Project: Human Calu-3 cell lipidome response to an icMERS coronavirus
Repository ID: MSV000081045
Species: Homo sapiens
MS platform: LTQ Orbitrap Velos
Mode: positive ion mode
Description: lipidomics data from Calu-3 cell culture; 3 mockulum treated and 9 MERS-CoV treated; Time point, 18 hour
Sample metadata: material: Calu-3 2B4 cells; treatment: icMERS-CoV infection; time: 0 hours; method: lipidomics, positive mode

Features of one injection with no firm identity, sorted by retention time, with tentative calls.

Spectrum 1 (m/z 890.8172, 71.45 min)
• pic 563.5859 / 63
• pic 577.5985 / 354
• pic 589.6463 / 42
• pic 591.6106 / 1000 <C40H79O2+>
• pic 603.6033 / 330
• pic 605.6116 / 46
• pic 617.6125 / 259
• pic 873.8234 / 180
What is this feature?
Ion formula C56H108NO6+; adduct and structure open. Likely class: Glycerolipids. A better scan would help confirm this. (p = 0.98)

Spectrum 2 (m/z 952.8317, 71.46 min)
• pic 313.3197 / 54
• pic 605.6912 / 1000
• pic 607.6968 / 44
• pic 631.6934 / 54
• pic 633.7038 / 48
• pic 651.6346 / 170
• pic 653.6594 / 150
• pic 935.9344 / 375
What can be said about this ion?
Ion formula probably C61H110NO6+. A better scan would help confirm this.

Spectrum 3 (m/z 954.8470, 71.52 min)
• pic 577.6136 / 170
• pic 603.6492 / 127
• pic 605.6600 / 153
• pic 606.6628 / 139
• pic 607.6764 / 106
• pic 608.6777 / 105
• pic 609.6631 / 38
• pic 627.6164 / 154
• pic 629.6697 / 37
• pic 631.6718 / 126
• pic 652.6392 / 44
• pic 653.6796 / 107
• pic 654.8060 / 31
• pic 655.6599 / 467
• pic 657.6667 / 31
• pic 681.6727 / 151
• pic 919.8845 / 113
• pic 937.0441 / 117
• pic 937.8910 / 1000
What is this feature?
Ion formula probably C61H112NO6+.

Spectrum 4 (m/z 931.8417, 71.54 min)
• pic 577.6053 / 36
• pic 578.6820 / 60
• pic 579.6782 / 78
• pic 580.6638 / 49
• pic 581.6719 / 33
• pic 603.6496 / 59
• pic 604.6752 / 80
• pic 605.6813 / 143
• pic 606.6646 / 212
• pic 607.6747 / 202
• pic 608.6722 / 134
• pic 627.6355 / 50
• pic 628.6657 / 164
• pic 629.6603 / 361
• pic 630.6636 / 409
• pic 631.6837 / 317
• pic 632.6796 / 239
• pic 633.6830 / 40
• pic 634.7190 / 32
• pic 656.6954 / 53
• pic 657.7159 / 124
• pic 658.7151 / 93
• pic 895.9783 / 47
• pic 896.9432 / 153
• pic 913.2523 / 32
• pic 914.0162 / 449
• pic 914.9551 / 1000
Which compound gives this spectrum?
Ion formula probably C58H111N2O6+. Another ion of the same compound would help confirm this.

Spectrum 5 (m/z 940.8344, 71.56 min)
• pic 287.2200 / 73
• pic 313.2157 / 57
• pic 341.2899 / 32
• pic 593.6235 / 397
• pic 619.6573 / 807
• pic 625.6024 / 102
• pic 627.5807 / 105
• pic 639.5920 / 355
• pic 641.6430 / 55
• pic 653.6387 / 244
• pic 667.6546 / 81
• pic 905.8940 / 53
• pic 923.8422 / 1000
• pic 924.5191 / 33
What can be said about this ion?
Ion formula probably C60H110NO6+.

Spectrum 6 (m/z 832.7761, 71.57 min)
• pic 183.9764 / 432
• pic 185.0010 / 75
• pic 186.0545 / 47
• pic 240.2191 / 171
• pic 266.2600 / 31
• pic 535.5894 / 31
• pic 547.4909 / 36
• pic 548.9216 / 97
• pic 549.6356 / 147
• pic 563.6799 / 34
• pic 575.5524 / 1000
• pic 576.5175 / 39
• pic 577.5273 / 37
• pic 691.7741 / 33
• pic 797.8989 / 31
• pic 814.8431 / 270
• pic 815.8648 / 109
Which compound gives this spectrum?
Ion formula probably C53H102NO5+. A better scan would help confirm this.

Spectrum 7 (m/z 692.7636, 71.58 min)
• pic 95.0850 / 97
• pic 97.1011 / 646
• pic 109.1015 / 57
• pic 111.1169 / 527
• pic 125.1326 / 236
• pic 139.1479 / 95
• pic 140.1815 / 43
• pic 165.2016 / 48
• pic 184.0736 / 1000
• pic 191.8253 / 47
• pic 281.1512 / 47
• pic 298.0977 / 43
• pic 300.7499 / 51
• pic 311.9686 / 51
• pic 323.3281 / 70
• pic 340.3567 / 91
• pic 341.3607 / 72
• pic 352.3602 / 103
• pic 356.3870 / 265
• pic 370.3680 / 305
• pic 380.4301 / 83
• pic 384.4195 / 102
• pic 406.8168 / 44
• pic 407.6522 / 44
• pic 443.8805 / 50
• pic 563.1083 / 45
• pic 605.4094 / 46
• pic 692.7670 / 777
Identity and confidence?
Low-mass fragments fit 139.1479 C10H19+, 125.1326 C9H17+, 111.1169 C8H15+, 109.1015 C8H13+, 97.1011 C7H13+, 95.0850 C7H11+.

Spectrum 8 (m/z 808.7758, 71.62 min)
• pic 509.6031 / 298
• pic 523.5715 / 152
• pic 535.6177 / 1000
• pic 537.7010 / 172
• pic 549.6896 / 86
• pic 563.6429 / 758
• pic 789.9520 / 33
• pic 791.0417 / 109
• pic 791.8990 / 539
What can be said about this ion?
Ion formula probably C51H102NO5+.

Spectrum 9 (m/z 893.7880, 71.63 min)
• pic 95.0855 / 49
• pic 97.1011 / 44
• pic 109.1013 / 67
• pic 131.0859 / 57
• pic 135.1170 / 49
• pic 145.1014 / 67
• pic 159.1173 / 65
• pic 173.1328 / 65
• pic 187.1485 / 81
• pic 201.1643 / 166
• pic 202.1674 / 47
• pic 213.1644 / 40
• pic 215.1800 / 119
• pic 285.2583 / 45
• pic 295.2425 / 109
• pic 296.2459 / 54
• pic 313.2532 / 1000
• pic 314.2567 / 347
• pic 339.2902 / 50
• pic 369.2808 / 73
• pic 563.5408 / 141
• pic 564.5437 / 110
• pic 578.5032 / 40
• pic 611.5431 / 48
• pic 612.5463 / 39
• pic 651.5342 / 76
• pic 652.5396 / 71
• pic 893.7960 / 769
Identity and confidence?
Low-mass fragments fit 173.1328 C13H17+, 159.1173 C12H15+, 145.1014 C11H13+, 131.0859 C10H11+, 109.1013 C8H13+.

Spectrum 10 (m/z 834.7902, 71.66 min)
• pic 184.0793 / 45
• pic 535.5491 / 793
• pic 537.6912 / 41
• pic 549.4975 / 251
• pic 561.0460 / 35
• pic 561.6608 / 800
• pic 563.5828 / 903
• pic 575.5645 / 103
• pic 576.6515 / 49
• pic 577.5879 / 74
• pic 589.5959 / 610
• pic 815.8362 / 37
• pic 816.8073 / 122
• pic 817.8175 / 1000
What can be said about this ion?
Ion formula probably C53H104NO5+.

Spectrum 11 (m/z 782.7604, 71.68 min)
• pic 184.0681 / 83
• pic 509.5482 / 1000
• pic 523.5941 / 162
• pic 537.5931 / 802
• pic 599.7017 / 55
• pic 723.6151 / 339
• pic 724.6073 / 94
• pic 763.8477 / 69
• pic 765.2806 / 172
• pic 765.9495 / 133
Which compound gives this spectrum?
Ion formula probably C49H100NO5+. A better scan would help confirm this.

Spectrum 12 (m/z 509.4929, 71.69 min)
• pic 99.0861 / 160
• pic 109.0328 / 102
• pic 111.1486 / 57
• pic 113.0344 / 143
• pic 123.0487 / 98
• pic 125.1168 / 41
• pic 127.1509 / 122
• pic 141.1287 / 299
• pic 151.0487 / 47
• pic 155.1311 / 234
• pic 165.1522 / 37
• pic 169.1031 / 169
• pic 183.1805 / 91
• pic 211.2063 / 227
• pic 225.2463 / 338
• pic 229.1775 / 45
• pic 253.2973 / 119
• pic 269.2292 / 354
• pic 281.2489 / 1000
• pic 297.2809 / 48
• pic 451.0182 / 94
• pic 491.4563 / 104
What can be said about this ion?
Ion formula probably C33H65O3+. Some main peaks are unassigned, so the spectrum may be mixed.

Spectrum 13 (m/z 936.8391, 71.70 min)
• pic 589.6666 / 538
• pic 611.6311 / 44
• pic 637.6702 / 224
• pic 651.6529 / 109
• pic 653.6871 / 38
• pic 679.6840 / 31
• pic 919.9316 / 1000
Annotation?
Ion formula probably C61H110NO5+. A better scan would help confirm this.

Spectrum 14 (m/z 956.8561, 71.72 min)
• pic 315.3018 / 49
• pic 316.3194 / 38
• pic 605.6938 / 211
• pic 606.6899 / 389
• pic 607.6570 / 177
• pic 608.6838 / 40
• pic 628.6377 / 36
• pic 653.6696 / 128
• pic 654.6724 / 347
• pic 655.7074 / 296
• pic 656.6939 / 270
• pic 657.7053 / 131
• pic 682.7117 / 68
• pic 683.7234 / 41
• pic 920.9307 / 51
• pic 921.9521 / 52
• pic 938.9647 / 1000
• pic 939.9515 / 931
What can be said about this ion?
Ion formula probably C61H112NO6+. The selected precursor is its M+2 isotope peak.

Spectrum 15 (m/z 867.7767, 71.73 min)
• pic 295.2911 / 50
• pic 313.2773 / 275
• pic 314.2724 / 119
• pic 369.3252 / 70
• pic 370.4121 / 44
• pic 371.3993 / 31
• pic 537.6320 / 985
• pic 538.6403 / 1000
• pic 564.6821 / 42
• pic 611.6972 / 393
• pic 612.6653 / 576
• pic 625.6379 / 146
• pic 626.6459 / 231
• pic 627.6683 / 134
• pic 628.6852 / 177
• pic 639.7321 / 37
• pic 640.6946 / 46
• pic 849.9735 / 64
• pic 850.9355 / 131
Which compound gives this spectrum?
Ion formula probably C57H103O5+. A better scan would help confirm this.

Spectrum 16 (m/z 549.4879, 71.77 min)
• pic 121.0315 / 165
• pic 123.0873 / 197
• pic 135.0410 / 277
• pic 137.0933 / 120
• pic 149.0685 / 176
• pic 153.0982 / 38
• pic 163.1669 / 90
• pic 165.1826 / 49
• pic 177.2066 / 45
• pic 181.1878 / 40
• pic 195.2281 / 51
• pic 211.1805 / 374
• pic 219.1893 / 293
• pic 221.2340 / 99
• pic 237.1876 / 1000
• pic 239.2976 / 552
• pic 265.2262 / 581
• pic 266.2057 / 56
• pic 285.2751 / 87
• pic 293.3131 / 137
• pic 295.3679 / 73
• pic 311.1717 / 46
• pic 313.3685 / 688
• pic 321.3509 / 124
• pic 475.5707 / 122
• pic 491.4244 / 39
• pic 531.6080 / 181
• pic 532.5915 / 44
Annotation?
Ion formula C35H65O4+; adduct and structure open. A better scan would help confirm this.

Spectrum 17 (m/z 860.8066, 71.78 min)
• pic 561.6013 / 419
• pic 563.6245 / 382
• pic 575.5773 / 98 <C39H75O2+>
• pic 577.6653 / 34
• pic 587.6144 / 585 <C41H79O+>
• pic 589.6496 / 372
• pic 601.6223 / 52
• pic 602.6196 / 42
• pic 603.7037 / 83
• pic 604.6489 / 36
• pic 825.9695 / 35
• pic 841.9874 / 32
• pic 843.7797 / 1000 <C55H103O5+ loss of NH3>
What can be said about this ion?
Ion formula probably C55H106NO5+. (p = 0.80).
Ranked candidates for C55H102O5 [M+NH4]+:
  25% 3,4,5-trihexadecoxybenzoic acid, CCCCCCCCCCCCCCCCOc1cc(C(=O)O)cc(OCCCCCCCCCCCCCCCC)c1OCCCCCCCCCCCCCCCC
  75% none of these

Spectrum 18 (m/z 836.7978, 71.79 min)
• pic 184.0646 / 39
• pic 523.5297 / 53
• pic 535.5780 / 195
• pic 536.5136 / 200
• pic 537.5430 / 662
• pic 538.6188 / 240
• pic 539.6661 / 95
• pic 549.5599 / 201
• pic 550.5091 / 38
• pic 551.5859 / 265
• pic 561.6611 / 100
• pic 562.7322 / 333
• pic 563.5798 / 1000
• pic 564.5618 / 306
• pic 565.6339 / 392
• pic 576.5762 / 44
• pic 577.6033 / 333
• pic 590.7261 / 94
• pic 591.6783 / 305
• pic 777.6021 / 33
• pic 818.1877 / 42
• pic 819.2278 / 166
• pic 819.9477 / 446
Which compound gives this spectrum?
Ion formula probably C53H104NO5+. The selected precursor is its M+2 isotope peak.

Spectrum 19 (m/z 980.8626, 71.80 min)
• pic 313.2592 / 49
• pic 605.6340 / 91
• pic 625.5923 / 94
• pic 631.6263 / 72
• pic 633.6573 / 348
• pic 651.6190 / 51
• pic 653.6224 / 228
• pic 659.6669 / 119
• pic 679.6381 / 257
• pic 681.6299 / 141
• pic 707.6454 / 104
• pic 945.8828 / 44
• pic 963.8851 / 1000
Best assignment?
Ion formula probably C63H114NO6+. A better scan would help confirm this.
